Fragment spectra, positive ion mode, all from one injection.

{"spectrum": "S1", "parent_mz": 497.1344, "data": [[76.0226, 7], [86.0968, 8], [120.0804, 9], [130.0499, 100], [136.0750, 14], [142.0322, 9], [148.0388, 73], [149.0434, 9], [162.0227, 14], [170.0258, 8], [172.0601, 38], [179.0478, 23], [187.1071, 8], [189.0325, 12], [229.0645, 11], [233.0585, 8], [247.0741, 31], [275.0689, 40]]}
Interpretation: Main product ions: 275.0689 C10H15N2O5S+, 172.0601 C7H10NO4+, 148.0388 C8H6NO2+, 130.0499 C5H8NO3+. Ion C20H25N4O9S+, likely [M+H]+ of C20H24N4O9S; structure open. (p = 0.79). Retention time: 177 s.
Chance of each structure for C20H24N4O9S [M+H]+: CC(=O)NC(CCC(=O)NC(CSC(=O)c1ccccc1NC=O)C(=O)NCC(=O)O)C(=O)O (in silico), p=0.10 | other, p=0.90

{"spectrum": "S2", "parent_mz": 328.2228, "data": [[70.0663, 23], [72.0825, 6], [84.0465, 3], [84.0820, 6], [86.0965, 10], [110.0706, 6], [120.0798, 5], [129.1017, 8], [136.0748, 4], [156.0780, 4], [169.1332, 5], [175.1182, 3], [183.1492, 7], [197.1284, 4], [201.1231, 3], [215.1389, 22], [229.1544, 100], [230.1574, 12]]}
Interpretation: Tentatively CCC(C)C(NC(=O)C1CCCN1C(=O)C(N)C(C)C)C(=O)O or a related isomer (C16H29N3O4, [M+H]+). (p = 0.52). Retention time: 160 s.
Chance of each structure for C16H29N3O4 [M+H]+: CCC(C)C(NC(=O)C1CCCN1C(=O)C(N)C(C)C)C(=O)O, p=0.32 | Diprotin B, CC(C)CC(NC(=O)C1CCCN1C(=O)C(N)C(C)C)C(=O)O, p=0.21 | Ile-Pro-Val, CCC(C)C(N)C(=O)N1CCCC1C(=O)NC(C(=O)O)C(C)C, p=0.04 | other, p=0.43

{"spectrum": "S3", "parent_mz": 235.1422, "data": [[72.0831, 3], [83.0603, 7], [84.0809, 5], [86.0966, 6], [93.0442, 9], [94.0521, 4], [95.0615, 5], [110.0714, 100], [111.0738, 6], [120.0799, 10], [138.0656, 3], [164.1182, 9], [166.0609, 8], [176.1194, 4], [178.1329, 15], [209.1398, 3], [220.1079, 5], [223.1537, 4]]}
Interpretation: By mass alone: 164.1182 C9H14N3+, 93.0442 C5H5N2+, 86.0966 C5H12N+, 84.0809 C5H10N+, 83.0603 C4H7N2+. Retention time: 164 s.

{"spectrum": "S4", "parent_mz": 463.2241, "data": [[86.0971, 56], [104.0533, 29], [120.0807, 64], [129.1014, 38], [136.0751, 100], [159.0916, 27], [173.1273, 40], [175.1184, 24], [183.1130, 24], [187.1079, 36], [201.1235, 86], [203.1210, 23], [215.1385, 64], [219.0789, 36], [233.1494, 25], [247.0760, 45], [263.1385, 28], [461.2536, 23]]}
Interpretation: By mass alone: 159.0916 C10H11N2+, 86.0971 C5H12N+. Possible markers: 159.0916 (tryptophan immonium), 86.0971 (leucine or isoleucine immonium). Retention time: 176 s.

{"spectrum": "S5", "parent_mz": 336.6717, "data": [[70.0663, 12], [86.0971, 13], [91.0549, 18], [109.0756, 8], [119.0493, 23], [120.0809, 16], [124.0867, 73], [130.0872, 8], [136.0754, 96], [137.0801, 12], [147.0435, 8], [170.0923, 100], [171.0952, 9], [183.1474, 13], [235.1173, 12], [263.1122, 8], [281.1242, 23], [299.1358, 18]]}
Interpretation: By mass alone: 136.0754 C8H10NO+, 124.0867 C6H10N3+, 109.0756 C6H9N2+, 91.0549 C7H7+, 86.0971 C5H12N+. Possible markers: 136.0754 (tyrosine immonium), 91.0549 (benzyl or tropylium). Retention time: 163 s.

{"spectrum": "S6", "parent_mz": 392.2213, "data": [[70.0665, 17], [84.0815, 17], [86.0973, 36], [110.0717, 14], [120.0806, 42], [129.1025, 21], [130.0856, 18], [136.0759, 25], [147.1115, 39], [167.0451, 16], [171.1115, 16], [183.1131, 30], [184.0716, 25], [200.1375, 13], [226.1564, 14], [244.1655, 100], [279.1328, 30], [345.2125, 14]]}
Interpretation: By mass alone: 136.0759 C8H10NO+, 84.0815 C5H10N+. Possible markers: 136.0759 (tyrosine immonium), 84.0815 (lysine or pipecolate immonium). Retention time: 167 s.

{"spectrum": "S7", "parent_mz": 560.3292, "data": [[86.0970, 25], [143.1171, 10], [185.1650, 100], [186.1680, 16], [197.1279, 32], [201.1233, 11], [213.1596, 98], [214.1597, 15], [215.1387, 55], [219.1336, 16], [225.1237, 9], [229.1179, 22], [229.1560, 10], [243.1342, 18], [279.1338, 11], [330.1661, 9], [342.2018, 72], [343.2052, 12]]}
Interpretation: Main product ions: 213.1596 C11H21N2O2+, 185.1650 C10H21N2O+. Tentatively CCC(C)C(NC(=O)C(NC(=O)C(CC(C)C)NC(=O)C(N)CCC(=O)O)C(C)C)C(=O)NC(CO)C(=O)O or a related isomer (C25H45N5O9, [M+H]+). (p = 0.52). Retention time: 180 s.

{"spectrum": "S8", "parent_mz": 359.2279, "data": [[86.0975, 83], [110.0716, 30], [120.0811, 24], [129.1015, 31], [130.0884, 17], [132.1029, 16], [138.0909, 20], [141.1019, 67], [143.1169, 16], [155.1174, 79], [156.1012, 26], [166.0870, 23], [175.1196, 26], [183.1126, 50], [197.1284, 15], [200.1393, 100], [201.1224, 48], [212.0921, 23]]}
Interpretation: Assigned ions: 200.1393 C9H18N3O2+, 183.1126 C9H15N2O2+, 155.1174 C8H15N2O+, 141.1019 C7H13N2O+. Tentatively Asn-Ile-Leu, CCC(C)C(NC(=O)C(N)CC(N)=O)C(=O)NC(CC(C)C)C(=O)O or a related isomer (C16H30N4O5, [M+H]+). (p = 0.52). Retention time: 182 s.

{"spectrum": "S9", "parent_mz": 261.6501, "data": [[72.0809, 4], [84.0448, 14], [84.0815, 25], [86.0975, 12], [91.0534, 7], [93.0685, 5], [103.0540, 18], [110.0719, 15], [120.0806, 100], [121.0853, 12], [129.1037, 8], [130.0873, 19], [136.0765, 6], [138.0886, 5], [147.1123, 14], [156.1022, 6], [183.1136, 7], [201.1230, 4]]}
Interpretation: Not annotated. Retention time: 171 s.

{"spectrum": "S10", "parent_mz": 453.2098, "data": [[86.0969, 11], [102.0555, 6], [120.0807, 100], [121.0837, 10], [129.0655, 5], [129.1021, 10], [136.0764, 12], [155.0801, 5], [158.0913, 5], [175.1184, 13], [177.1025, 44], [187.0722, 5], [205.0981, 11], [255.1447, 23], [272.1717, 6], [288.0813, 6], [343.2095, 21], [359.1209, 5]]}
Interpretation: By mass alone: 136.0764 C8H10NO+, 102.0555 C4H8NO2+, 86.0969 C5H12N+. Retention time: 167 s.

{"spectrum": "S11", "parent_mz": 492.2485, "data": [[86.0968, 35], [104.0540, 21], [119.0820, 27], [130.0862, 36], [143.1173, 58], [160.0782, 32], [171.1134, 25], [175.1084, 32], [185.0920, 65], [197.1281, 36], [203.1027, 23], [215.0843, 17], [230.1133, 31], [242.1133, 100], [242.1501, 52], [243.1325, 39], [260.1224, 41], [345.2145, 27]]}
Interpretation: Ion C20H38N5O7S+, likely [M+H]+ of C20H37N5O7S; structure open. This scan alone may not settle the call. (p = 0.79). Retention time: 159 s.

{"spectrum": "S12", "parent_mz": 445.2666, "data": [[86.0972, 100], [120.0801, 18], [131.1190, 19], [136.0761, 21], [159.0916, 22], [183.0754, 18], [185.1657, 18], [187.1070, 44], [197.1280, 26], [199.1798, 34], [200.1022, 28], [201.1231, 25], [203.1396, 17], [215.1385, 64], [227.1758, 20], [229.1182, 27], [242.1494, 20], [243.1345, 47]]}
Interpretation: Fragment formulas: 215.1385 C10H19N2O3+, 86.0972 C5H12N+. Ion C20H37N4O7+, likely [M+H]+ of C20H36N4O7; structure open. (p = 0.81). Retention time: 180 s.

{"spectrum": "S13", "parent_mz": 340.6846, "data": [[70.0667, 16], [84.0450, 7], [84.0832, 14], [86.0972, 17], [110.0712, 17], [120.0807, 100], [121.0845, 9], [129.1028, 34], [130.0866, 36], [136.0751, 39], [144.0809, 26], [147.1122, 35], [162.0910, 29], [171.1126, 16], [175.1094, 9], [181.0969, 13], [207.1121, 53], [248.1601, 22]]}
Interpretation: By mass alone: 130.0866 C6H12NO2+, 110.0712 C5H8N3+, 84.0450 C4H6NO+. Possible markers: 110.0712 (histidine immonium). Retention time: 162 s.

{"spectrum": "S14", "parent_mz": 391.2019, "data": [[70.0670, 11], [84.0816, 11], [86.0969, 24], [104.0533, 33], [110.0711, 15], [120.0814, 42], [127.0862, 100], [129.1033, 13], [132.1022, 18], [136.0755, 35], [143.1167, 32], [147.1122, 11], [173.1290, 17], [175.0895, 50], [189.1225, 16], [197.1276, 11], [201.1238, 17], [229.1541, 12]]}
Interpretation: Candidate ion formulas, none certain: C16H31N4O5S+ (79% of fragment height). By mass alone: 147.1122 C6H15N2O2+, 136.0755 C8H10NO+, 132.1022 C6H14NO2+, 110.0711 C5H8N3+, 86.0969 C5H12N+. Possible markers: 136.0755 (tyrosine immonium), 86.0969 (leucine or isoleucine immonium). Retention time: 177 s.

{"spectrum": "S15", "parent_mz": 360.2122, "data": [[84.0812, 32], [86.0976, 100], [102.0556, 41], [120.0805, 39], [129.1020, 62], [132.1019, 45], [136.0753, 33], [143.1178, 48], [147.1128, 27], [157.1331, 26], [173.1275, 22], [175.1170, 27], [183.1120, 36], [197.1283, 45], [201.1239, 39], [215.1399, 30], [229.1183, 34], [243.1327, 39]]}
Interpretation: Main product ions: 197.1283 C10H17N2O2+, 143.1178 C7H15N2O+, 132.1019 C6H14NO2+, 102.0556 C4H8NO2+. Ion formula C16H30N3O6+; adduct and structure open. (p = 0.99). Retention time: 167 s.

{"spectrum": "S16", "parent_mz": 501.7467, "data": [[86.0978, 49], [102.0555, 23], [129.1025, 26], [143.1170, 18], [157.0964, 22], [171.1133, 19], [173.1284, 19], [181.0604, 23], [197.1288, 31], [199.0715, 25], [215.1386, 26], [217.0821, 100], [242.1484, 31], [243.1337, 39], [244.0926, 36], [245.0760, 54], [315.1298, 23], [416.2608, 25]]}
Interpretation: By mass alone: 173.1284 C8H17N2O2+, 102.0555 C4H8NO2+. Retention time: 171 s.

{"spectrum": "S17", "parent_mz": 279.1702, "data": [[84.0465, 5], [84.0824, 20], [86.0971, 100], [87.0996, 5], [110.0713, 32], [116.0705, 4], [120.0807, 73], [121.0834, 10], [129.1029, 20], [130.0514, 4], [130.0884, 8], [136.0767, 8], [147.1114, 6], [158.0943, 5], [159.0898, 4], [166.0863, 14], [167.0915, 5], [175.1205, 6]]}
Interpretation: Assigned ions: 166.0863 C9H12NO2+, 86.0971 C5H12N+. Tentatively H-Leu-Phe-OH, CC(C)CC(N)C(=O)NC(Cc1ccccc1)C(=O)O or a related isomer (C15H22N2O3, [M+H]+). Class: Carboxylic acids and derivatives. (p = 0.66). Retention time: 177 s.
Chance of each structure for C15H22N2O3 [M+H]+: H-Leu-Phe-OH, CC(C)CC(N)C(=O)NC(Cc1ccccc1)C(=O)O, p=0.30 | Phenylalanylisoleucine, CCC(C)C(NC(=O)C(N)Cc1ccccc1)C(=O)O, p=0.11 | H-Ile-Phe, CCC(C)C(N)C(=O)NC(Cc1ccccc1)C(=O)O, p=0.08 | H-Phe-Leu-OH, CC(C)CC(NC(=O)C(N)Cc1ccccc1)C(=O)O, p=0.03 | other, p=0.48

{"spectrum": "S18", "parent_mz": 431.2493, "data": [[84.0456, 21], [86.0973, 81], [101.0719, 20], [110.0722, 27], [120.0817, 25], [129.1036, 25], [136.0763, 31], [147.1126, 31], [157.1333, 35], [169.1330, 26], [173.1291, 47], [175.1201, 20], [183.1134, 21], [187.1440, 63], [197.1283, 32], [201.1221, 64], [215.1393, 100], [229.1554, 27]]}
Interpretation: Best ion formula, uncertain: C19H35N4O7+. This scan alone may not settle the call. (p = 0.59). Retention time: 182 s.

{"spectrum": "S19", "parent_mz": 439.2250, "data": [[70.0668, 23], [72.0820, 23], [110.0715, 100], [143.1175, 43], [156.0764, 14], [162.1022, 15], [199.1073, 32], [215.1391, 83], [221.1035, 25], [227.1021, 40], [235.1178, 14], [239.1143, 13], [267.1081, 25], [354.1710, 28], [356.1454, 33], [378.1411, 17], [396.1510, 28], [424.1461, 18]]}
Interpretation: By mass alone: 162.1022 C9H12N3+, 156.0764 C6H10N3O2+, 110.0715 C5H8N3+. Possible markers: 110.0715 (histidine immonium). Retention time: 165 s.

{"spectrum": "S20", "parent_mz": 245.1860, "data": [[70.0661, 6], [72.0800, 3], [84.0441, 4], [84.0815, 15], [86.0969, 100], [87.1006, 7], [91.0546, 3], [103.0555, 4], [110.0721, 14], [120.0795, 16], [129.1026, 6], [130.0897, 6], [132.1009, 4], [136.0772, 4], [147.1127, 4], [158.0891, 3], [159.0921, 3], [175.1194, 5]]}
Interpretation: Assigned ions: 147.1127 C6H15N2O2+, 86.0969 C5H12N+, 84.0815 C5H10N+. Likely H-Ile-Leu-OH, CCC(C)C(N)C(=O)NC(CC(C)C)C(=O)O or a close isomer (C12H24N2O3, [M+H]+). (p = 0.76). Retention time: 165 s.
Chance of each structure for C12H24N2O3 [M+H]+: Leucylleucine, CC(C)CC(N)C(=O)NC(CC(C)C)C(=O)O, p=0.30 | H-Leu-Ile-OH, CCC(C)C(NC(=O)C(N)CC(C)C)C(=O)O, p=0.08 | H-Ile-Leu-OH, CCC(C)C(N)C(=O)NC(CC(C)C)C(=O)O, p=0.06 | Isoleucylisoleucine, CCC(C)C(N)C(=O)NC(C(=O)O)C(C)CC, p=0.04 | other, p=0.52

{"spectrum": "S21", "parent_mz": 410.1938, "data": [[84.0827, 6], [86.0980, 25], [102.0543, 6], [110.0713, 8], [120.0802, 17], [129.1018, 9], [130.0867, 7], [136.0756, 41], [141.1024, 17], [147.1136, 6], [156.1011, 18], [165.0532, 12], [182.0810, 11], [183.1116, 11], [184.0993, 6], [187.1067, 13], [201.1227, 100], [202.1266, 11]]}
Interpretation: Fragment formulas: 201.1227 C9H17N2O3+, 156.1011 C8H14NO2+, 141.1024 C7H13N2O+, 136.0756 C8H10NO+. Ion C19H28N3O7+, likely [M+H]+ of C19H27N3O7; structure open. Class: Polypeptides. (p = 0.91). Retention time: 159 s.
Chance of each structure for C19H27N3O7 [M+H]+: Asp-Leu-Tyr, CC(C)CC(NC(=O)C(N)CC(=O)O)C(=O)NC(Cc1ccc(O)cc1)C(=O)O, p=0.30 | Asp-Ile-Tyr, CCC(C)C(NC(=O)C(N)CC(=O)O)C(=O)NC(Cc1ccc(O)cc1)C(=O)O, p=0.07 | other, p=0.63

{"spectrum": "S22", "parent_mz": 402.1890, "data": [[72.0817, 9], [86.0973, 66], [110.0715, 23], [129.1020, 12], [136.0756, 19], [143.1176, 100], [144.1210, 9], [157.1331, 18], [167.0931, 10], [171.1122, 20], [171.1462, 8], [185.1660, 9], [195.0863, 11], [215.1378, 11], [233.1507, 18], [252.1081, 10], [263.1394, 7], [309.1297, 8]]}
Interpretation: Best ion formula, uncertain: C20H29NNaO6+. Another ion of the same compound would help confirm this. Much of the strong signal is not assigned to this ion. Retention time: 169 s.

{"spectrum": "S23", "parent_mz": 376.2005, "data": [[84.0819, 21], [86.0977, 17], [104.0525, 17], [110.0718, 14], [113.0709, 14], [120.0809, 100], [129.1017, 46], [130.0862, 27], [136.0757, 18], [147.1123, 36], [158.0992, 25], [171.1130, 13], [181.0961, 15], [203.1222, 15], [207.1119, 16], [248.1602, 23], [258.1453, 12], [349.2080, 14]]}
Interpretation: By mass alone: 171.1130 C8H15N2O2+, 147.1123 C6H15N2O2+, 136.0757 C8H10NO+, 130.0862 C6H12NO2+, 113.0709 C5H9N2O+. Possible markers: 136.0757 (tyrosine immonium). Retention time: 167 s.

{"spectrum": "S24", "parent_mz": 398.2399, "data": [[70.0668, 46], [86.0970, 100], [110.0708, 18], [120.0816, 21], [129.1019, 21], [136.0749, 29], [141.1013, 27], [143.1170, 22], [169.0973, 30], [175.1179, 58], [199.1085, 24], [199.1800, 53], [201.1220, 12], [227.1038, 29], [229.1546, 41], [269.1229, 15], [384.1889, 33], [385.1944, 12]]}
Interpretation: Best ion formula, uncertain: C18H32N5O5+. This spectrum alone may not be enough to confirm it. (p = 0.66). Retention time: 180 s.

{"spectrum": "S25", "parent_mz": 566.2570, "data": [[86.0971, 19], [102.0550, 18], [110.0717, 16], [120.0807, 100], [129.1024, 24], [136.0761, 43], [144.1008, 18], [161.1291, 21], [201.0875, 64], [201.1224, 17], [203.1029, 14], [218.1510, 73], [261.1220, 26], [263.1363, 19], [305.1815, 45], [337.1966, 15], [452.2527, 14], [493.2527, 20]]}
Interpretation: By mass alone: 136.0761 C8H10NO+, 102.0550 C4H8NO2+, 86.0971 C5H12N+. Possible markers: 136.0761 (tyrosine immonium), 86.0971 (leucine or isoleucine immonium). Retention time: 173 s.

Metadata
Sample origin: Mus musculus
Acquired on: impact
Method: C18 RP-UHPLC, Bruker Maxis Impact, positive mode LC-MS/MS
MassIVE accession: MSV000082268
